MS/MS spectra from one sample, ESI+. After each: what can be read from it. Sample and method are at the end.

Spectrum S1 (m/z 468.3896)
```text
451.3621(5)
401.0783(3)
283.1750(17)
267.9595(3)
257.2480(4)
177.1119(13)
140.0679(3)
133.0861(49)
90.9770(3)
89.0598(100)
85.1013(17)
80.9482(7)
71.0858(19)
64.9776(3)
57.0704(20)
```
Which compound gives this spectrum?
Tentatively Hexaethylene glycol monododecyl ether, CCCCCCCCCCCCOCCOCCOCCOCCOCCOCCO or a related isomer (C24H50O7, [M+NH4]+). Class: Organooxygen compounds. RT = 7.0 min.
Chance of each structure for C24H50O7 [M+NH4]+: Hexaethylene glycol monododecyl ether, CCCCCCCCCCCCOCCOCCOCCOCCOCCOCCO 0.56 | other 0.44
Peaks: 57.0704 = C4H9+ | 71.0858 = C5H11+ | 85.1013 = C6H13+ | 283.1750 = C12H27O7+ | 451.3621 = C24H51O7+

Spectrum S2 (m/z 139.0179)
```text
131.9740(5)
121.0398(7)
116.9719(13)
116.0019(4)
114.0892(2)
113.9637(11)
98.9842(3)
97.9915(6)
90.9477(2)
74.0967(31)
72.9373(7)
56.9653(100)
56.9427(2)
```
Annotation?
Likely inorganic or metal-containing ion. RT = 7.0 min

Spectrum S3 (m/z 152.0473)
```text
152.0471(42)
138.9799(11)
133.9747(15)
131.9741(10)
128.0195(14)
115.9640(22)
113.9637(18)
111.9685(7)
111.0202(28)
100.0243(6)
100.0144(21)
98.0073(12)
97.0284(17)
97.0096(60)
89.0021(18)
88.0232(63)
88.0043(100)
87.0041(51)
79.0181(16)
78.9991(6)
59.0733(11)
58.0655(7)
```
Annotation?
Fragments with one fitting formula: 97.0284 C5H5O2+, 79.0181 C5H3O+, 58.0655 C3H8N+. Formula: undetermined. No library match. RT = 6.9 min

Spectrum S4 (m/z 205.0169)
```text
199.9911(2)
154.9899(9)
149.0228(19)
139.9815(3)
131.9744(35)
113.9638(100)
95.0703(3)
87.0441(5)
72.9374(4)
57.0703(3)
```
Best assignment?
Likely inorganic or metal-containing ion. RT = 6.9 min

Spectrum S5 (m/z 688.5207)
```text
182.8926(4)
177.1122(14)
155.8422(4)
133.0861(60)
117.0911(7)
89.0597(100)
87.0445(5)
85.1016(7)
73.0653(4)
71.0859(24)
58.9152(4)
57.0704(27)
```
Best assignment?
Tentatively CCCCCCCCCCCCOCCOCCOCCOCCOCCOCCOCCOCCOCCOCCOCCO or a related isomer (C34H70O12, [M+NH4]+). Class: Organooxygen compounds. RT = 6.9 min.
Chance of each structure for C34H70O12 [M+NH4]+: CCCCCCCCCCCCOCCOCCOCCOCCOCCOCCOCCOCCOCCOCCOCCO 0.57 | other 0.43
Peaks: 57.0704 = C4H9+ | 71.0859 = C5H11+ | 73.0653 = C4H9O+ | 85.1016 = C6H13+ | 87.0445 = C4H7O2+ | 89.0597 = C4H9O2+ | 117.0911 = C6H13O2+ | 133.0861 = C6H13O3+ | 177.1122 = C8H17O4+

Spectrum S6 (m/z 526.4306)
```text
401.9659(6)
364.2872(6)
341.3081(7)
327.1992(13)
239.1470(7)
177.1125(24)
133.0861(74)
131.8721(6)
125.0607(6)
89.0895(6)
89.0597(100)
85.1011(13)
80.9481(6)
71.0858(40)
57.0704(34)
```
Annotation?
Tentatively CCCCCCCCCCCCCOCCOCCOCCOCCOCCOCCOCCO or a related isomer (C27H56O8, [M+NH4]+). Class: Organooxygen compounds. RT = 7.1 min.
Chance of each structure for C27H56O8 [M+NH4]+: CCCCCCCCCCCCCOCCOCCOCCOCCOCCOCCOCCO 0.70 | CC(C)CCCCCCCCCCOCCOCCOCCOCCOCCOCCOCCO 0.04 | other 0.26
Peaks: 57.0704 = C4H9+ | 71.0858 = C5H11+ | 85.1011 = C6H13+

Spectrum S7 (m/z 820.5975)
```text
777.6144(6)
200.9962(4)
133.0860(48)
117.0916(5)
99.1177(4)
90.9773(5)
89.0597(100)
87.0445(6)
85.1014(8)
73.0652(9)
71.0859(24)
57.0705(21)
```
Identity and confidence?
Ion C40H86NO15+, likely [M+NH4]+ of C40H82O15; structure open. RT = 6.9 min.
Chance of each structure for C40H82O15 [M+NH4]+: CCCCCCCCCCCCOCCOCCOCCOCCOCCOCCOCCOCCOCCOCCOCCOCCOCCOCCO 0.30 | other 0.70
Peaks: 57.0705 = C4H9+ | 71.0859 = C5H11+ | 73.0652 = C4H9O+ | 85.1014 = C6H13+ | 87.0445 = C4H7O2+ | 89.0597 = C4H9O2+ | 99.1177 = C7H15+ | 117.0916 = C6H13O2+ | 133.0860 = C6H13O3+

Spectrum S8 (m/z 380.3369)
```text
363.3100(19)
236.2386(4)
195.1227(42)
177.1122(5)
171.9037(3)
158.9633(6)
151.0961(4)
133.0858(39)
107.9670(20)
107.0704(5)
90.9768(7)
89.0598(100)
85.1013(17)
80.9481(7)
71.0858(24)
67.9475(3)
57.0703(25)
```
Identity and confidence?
Likely 3,6,9,12-Tetraoxatetracosan-1-ol, CCCCCCCCCCCCOCCOCCOCCOCCO or a close isomer (C20H42O5, [M+NH4]+). Class: Organooxygen compounds. RT = 7.0 min.
Chance of each structure for C20H42O5 [M+NH4]+: 3,6,9,12-Tetraoxatetracosan-1-ol, CCCCCCCCCCCCOCCOCCOCCOCCO 0.79 | 2-[2-[2-[2-(5-methylundecoxy)ethoxy]ethoxy]ethoxy]ethanol, CCCCCCC(C)CCCCOCCOCCOCCOCCO 0.05 | other 0.16
Peaks: 57.0703 = C4H9+ | 71.0858 = C5H11+ | 85.1013 = C6H13+ | 107.0704 = C4H11O3+ | 151.0961 = C6H15O4+ | 195.1227 = C8H19O5+ | 363.3100 = C20H43O5+

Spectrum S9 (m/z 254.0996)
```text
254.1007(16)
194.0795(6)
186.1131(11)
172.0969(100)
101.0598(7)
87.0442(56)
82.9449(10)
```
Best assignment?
[M+Na]+ of C10H17NO5; best candidate, uncertain: 2-[acetyl(2-acetyloxyethyl)amino]ethyl acetate, CC(=O)OCCN(CCOC(C)=O)C(C)=O. Class: Carboxylic acids and derivatives. RT = 7.0 min.
Chance of each structure for C10H17NO5 [M+Na]+: 2-[acetyl(2-acetyloxyethyl)amino]ethyl acetate, CC(=O)OCCN(CCOC(C)=O)C(C)=O 0.65 | other 0.35
Peaks: 87.0442 = C4H7O2+ | 101.0598 = C5H9O2+ | 172.0969 = C8H14NO3+ | 186.1131 = C9H16NO3+ | 194.0795 = C8H13NNaO3+ | 254.1007 = C10H17NNaO5+ precursor

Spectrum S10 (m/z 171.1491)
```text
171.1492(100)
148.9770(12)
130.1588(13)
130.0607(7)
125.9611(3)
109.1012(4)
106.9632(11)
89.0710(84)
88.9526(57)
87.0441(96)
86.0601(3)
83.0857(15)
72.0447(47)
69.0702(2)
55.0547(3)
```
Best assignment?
Ion C9H19N2O+, likely [M+H]+ of C9H18N2O; structure open. RT = 7.1 min

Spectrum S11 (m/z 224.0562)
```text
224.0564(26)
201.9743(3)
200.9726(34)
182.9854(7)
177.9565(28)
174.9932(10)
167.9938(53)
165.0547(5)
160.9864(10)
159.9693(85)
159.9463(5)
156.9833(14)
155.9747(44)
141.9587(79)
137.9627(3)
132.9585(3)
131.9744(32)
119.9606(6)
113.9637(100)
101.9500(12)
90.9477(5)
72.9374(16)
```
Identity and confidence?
Best ion formula, uncertain: C10H10NO5+. Some main peaks are unassigned, so the spectrum may be mixed. RT = 6.7 min

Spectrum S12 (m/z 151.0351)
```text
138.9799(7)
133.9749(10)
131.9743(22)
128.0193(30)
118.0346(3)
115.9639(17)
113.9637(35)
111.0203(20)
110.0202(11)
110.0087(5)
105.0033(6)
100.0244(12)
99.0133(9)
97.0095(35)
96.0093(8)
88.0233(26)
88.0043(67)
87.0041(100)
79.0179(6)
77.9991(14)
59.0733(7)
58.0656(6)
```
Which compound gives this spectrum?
Probably not a sample metabolite as such: magnesium adduct ion, MgC5H7N2O2+. RT = 7.1 min

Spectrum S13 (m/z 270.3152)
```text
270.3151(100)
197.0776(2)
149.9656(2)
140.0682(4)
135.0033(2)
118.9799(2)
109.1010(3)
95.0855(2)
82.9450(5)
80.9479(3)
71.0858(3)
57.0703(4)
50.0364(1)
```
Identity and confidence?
Best ion formula, uncertain: C18H40N+. RT = 7.0 min

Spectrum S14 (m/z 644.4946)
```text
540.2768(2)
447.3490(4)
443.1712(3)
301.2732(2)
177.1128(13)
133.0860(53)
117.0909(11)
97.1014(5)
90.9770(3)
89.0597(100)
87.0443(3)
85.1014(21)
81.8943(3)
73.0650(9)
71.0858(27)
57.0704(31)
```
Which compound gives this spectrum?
Tentatively CCCCCCCCCCCCOCCOCCOCCOCCOCCOCCOCCOCCOCCOCCO or a related isomer (C32H66O11, [M+NH4]+). Class: Organooxygen compounds. RT = 7.0 min.
Chance of each structure for C32H66O11 [M+NH4]+: CCCCCCCCCCCCOCCOCCOCCOCCOCCOCCOCCOCCOCCOCCO 0.53 | other 0.47
Peaks: 57.0704 = C4H9+ | 71.0858 = C5H11+ | 73.0650 = C4H9O+ | 85.1014 = C6H13+ | 89.0597 = C4H9O2+ | 97.1014 = C7H13+ | 117.0909 = C6H13O2+ | 133.0860 = C6H13O3+ | 177.1128 = C8H17O4+

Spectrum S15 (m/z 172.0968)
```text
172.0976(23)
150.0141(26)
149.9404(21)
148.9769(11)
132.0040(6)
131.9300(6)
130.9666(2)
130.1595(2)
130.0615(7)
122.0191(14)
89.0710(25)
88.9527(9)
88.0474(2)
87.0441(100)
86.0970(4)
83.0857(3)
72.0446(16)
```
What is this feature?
Best ion formula, uncertain: C8H14NO3+. RT = 6.9 min.
Peaks: 72.0446 = C3H6NO+ | 86.0970 = C5H12N+ | 87.0441 = C4H7O2+ | 172.0976 = C8H14NO3+ precursor

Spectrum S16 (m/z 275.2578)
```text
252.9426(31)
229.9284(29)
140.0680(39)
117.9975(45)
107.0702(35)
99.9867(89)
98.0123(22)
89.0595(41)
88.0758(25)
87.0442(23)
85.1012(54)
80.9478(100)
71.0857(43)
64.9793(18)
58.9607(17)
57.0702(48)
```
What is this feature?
Best ion formula, uncertain: C16H35O3+. RT = 7.1 min

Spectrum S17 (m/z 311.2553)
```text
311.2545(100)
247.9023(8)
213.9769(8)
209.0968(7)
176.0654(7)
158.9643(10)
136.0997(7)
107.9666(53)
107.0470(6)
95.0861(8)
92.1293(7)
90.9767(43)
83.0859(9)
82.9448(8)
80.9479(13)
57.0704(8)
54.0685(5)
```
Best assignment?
Fragments with one fitting formula: 95.0861 C7H11+, 83.0859 C6H11+, 57.0704 C4H9+. Formula: undetermined. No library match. RT = 7.0 min

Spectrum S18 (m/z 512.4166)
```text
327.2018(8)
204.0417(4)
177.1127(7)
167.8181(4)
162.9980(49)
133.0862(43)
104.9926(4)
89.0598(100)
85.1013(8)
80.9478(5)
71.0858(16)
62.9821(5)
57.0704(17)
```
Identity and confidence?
Likely Dodecylheptaglycol, CCCCCCCCCCCCOCCOCCOCCOCCOCCOCCOCCO or a close isomer (C26H54O8, [M+NH4]+). Class: Organooxygen compounds. RT = 7.0 min.
Chance of each structure for C26H54O8 [M+NH4]+: Dodecylheptaglycol, CCCCCCCCCCCCOCCOCCOCCOCCOCCOCCOCCO 0.70 | other 0.30
Peaks: 57.0704 = C4H9+ | 71.0858 = C5H11+ | 85.1013 = C6H13+ | 89.0598 = C4H9O2+ | 133.0862 = C6H13O3+ | 177.1127 = C8H17O4+ | 327.2018 = C14H31O8+

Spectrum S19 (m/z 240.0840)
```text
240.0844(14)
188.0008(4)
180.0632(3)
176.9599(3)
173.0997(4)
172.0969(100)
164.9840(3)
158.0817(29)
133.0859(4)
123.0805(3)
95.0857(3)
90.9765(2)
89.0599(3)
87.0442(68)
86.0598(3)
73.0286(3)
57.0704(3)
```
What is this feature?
Best ion formula, uncertain: C9H15NNaO5+. This ion alone may not settle the call. RT = 6.9 min.
Peaks: 87.0442 = C4H7O2+ | 133.0859 = C6H13O3+ | 158.0817 = C7H12NO3+ | 172.0969 = C8H14NO3+ | 240.0844 = C9H15NNaO5+ precursor

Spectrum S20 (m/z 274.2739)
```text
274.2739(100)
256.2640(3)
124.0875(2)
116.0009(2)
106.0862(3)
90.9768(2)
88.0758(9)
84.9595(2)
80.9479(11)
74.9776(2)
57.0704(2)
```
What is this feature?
The ion is C16H36NO2+. RT = 6.9 min

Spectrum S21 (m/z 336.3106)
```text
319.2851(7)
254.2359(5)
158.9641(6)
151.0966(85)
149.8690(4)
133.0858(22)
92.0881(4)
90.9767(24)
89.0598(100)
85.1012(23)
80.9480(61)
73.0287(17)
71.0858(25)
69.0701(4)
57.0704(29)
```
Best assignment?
Likely Triethylene Glycol Monododecyl Ether, CCCCCCCCCCCCOCCOCCOCCO or a close isomer (C18H38O4, [M+NH4]+). Class: Organooxygen compounds. RT = 7.0 min.
Chance of each structure for C18H38O4 [M+NH4]+: Triethylene Glycol Monododecyl Ether, CCCCCCCCCCCCOCCOCCOCCO 0.75 | 2-[2-(2-dodecan-2-yloxyethoxy)ethoxy]ethanol, CCCCCCCCCCC(C)OCCOCCOCCO 0.05 | 2-[2-(2-dodecan-3-yloxyethoxy)ethoxy]ethanol, CCCCCCCCCC(CC)OCCOCCOCCO 0.04 | other 0.16
Peaks: 57.0704 = C4H9+ | 69.0701 = C5H9+ | 71.0858 = C5H11+ | 73.0287 = C3H5O2+ | 85.1012 = C6H13+ | 151.0966 = C6H15O4+ | 319.2851 = C18H39O4+

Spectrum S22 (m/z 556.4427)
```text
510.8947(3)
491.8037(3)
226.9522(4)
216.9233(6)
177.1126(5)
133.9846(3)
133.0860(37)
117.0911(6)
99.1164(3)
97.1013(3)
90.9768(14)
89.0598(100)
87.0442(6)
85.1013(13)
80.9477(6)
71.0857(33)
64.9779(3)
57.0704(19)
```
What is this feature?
Likely Octaethylene glycol monododecyl ether, CCCCCCCCCCCCOCCOCCOCCOCCOCCOCCOCCOCCO or a close isomer (C28H58O9, [M+NH4]+). Class: Organooxygen compounds. RT = 7.0 min.
Chance of each structure for C28H58O9 [M+NH4]+: Octaethylene glycol monododecyl ether, CCCCCCCCCCCCOCCOCCOCCOCCOCCOCCOCCOCCO 0.73 | other 0.27
Peaks: 57.0704 = C4H9+ | 71.0857 = C5H11+ | 85.1013 = C6H13+ | 87.0442 = C4H7O2+ | 89.0598 = C4H9O2+ | 117.0911 = C6H13O2+ | 133.0860 = C6H13O3+ | 177.1126 = C8H17O4+

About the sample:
Source given for the study: food metagenome
Mass spectrometer: maXis
This injection: material: not entered; method: C18 reverse phase UHPLC, ESI positive, Bruker maXis impact HD
Project: GFOP - Food - Beverage - Data set 1
